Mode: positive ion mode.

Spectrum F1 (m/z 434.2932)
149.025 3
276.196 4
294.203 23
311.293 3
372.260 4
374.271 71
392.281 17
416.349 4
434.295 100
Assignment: Mass differences fit C2H2O to 392.281, C2H4O2 to 374.271. No formula scored well. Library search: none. tR 3.9 min.

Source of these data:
Organism or sample type: Homo sapiens
Genotype: GCKR knockdown
Time: 24 h
Dose: 200 uM
Medium: delipidated serum DMEM
Treatment: oleic acid
Material: cells
Strain: Huh7 Lok cell line
Method: QTOF positive mode
Data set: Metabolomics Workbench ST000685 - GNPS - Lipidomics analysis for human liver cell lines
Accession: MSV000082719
